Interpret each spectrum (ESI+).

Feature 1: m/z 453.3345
dominant [over 50%]: 187.036 [C9H8NaO3+]
intermediate [10 to 50%]: 188.039 453.335 [C28H46NaO3+ precursor]
Annotation: Ion formula probably C28H46NaO3+. Confidence 0.58. It comes off at 641 s.
Structure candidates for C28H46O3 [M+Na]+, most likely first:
  Cc1c(O)cc2c(c1C=O)OC(C)(CCCC(C)CCCC(C)CCCC(C)C)CC2: 0.11
  Cc1cc(O)c(C=O)c2c1OC(C)(CCCC(C)CCCC(C)CCCC(C)C)CC2: 0.10
  CC(=O)c1c(O)ccc2c1OC(C)(CCCC(C)CCCC(C)CCCC(C)C)CC2: 0.06
  CC(=O)c1cc2c(cc1O)OC(C)(CCCC(C)CCCC(C)CCCC(C)C)CC2: 0.04
  none of these: 0.69

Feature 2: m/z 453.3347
dominant [over 50%]: 187.036 [C9H8NaO3+]
intermediate [10 to 50%]: 188.040 453.334 [C28H46NaO3+ precursor]
minor [up to 10%]: 205.047
Annotation: Ion formula probably C28H46NaO3+. Confidence 0.58. It comes off at 642 s.
Structure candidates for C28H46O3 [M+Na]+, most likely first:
  Cc1c(O)cc2c(c1C=O)OC(C)(CCCC(C)CCCC(C)CCCC(C)C)CC2: 0.11
  Cc1cc(O)c(C=O)c2c1OC(C)(CCCC(C)CCCC(C)CCCC(C)C)CC2: 0.10
  CC(=O)c1c(O)ccc2c1OC(C)(CCCC(C)CCCC(C)CCCC(C)C)CC2: 0.06
  CC(=O)c1cc2c(cc1O)OC(C)(CCCC(C)CCCC(C)CCCC(C)C)CC2: 0.04
  none of these: 0.69

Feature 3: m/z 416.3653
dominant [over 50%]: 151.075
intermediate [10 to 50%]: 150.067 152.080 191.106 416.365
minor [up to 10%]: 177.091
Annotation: Candidate ion formulas, none certain: C24H51NO2P+ (60% of fragment height). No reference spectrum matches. It comes off at 652 s.

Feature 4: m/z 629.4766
dominant [over 50%]: 629.476 [C37H66NaO6+ precursor]
intermediate [10 to 50%]: 317.209 [C18H30NaO3+]
minor [up to 10%]: 121.068 179.145 277.218 318.210 351.255 373.232 [C21H34NaO4+] 585.529 627.501
Annotation: Ion formula probably C37H66NaO6+. It comes off at 653 s.

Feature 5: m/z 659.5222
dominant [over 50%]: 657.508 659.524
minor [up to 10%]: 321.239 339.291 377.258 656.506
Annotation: Composition C39H72NaO6+; not identified further. It comes off at 662 s.

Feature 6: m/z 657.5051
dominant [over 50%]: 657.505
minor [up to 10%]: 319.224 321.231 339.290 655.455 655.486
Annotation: Ion formula probably C39H70NaO6+. It comes off at 663 s.

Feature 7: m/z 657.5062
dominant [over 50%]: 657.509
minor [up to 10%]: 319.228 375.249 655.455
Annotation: Ion formula probably C39H70NaO6+. It comes off at 665 s.

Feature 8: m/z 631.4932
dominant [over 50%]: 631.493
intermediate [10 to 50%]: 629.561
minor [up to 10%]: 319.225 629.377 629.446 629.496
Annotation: Ion formula probably C37H68NaO6+. A better scan would help confirm this. It comes off at 666 s.

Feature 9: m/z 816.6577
dominant [over 50%]: 636.596
intermediate [10 to 50%]: 262.253 [C18H32N+] 280.264 [C18H34NO+] 298.275 618.583 [C40H76NO3+] 619.587 637.599 638.596 [C44H78O2+•] 654.604 [C40H80NO5+] 655.610
minor [up to 10%]: 245.225 [C18H29+] 263.236 [C18H31O+] 263.257 281.267 316.289 356.355 600.579 656.613
Annotation: Composition C46H90NO10+; not identified further. Likely class: Sphingolipids. Confidence 0.99. It comes off at 680 s.

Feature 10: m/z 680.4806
dominant [over 50%]: 495.266 [C30H40O4P+] 551.329 [C34H48O4P+] 607.392 [C38H56O4P+ loss of C4H11N] 663.456 [C42H64O4P+ loss of NH3]
intermediate [10 to 50%]: 439.204 [C26H32O4P+] 496.271 552.331 608.396 664.456
minor [up to 10%]: 383.139 440.206 497.274 553.336 609.400 665.458 677.424
Annotation: Likely Tris(2,4-di-tert-butylphenyl)phosphate, CC(C)(C)c1ccc(OP(=O)(Oc2ccc(C(C)(C)C)cc2C(C)(C)C)Oc2ccc(C(C)(C)C)cc2C(C)(C)C)c(C(C)(C)C)c1 (C42H63O4P, [M+NH4]+). Likely class: Organic phosphoric acids and derivatives. Confidence 0.80. It comes off at 708 s.
Structure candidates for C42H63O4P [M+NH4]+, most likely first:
  Tris(2,4-di-tert-butylphenyl)phosphate, CC(C)(C)c1ccc(OP(=O)(Oc2ccc(C(C)(C)C)cc2C(C)(C)C)Oc2ccc(C(C)(C)C)cc2C(C)(C)C)c(C(C)(C)C)c1: 0.80
  none of these: 0.20

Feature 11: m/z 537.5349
dominant [over 50%]: 282.280 [C18H36NO+]
intermediate [10 to 50%]: 281.295 [C18H37N2+] 283.283 299.307
minor [up to 10%]: 300.310
Annotation: [M+H]+ of C34H68N2O2; a weak lead is N-[2-(hexadecanoylamino)ethyl]hexadecanamide, CCCCCCCCCCCCCCCC(=O)NCCNC(=O)CCCCCCCCCCCCCCC or something close to it. A better scan would help confirm this. Confidence 0.62. It comes off at 716 s.
Structure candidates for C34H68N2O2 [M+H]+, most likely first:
  N-[2-(hexadecanoylamino)ethyl]hexadecanamide, CCCCCCCCCCCCCCCC(=O)NCCNC(=O)CCCCCCCCCCCCCCC: 0.62
  none of these: 0.38

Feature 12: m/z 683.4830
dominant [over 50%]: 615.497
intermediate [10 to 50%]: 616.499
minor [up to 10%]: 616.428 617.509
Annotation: Candidate ion formulas, none certain: C39H72O5PS+ (93% of fragment height). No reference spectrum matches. It comes off at 717 s.

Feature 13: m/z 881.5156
dominant [over 50%]: 283.018 [C6H13NaO9P+] 286.990 879.495
intermediate [10 to 50%]: 304.998 599.505 [C39H67O4+] 881.518 [C45H79NaO13P+ precursor]
minor [up to 10%]: 284.023 285.020 287.991 575.499 600.510 621.485 622.492 879.744
Annotation: C45H79NaO13P+; most likely C45H79O13P as [M+Na]+. No structure assigned. A better scan would help confirm this. Confidence 0.75. It comes off at 779 s.

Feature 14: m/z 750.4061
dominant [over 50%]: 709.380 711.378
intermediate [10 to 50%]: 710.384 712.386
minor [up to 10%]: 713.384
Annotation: Candidate ion formulas, none certain: C39H60NO13+ (83% of fragment height). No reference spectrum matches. It comes off at 783 s.

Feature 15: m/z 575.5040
dominant [over 50%]: 575.504 [C37H67O4+ precursor]
intermediate [10 to 50%]: 81.071 109.101 [C8H13+] 123.116 [C9H15+] 175.150 239.231
minor [up to 10%]: 85.100 [C6H13+] 95.086 [C7H11+] 119.086 [C9H11+] 133.098 135.116 [C10H15+] 147.116 [C11H15+] 149.135 163.146 263.237 [C18H31O+]
Annotation: C37H67O4+; most likely C37H68O5 as [M+H-H2O]+. No structure assigned. Likely class: Glycerolipids. Confidence 0.89. It comes off at 795 s.

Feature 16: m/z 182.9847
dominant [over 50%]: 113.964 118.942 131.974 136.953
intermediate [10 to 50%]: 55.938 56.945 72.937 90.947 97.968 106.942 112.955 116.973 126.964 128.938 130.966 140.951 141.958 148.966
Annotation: Likely inorganic or metal-containing ion. Confidence 0.80. It comes off at 803 s.

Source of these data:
Source given for the study: food metagenome
MS platform: maXis
Study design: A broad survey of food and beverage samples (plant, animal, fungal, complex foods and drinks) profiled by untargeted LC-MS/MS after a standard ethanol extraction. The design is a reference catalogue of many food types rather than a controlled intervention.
Extract: ethanol-water (19:1)
Food category: food_source_plant
Method: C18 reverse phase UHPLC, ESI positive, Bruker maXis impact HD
Material: Chickpeas_dry_cooked_NS_as_to_fat_added_in_cooking
Setting: solid material, frozen
Data set: GFOP - Food - Beverage - Data set 1
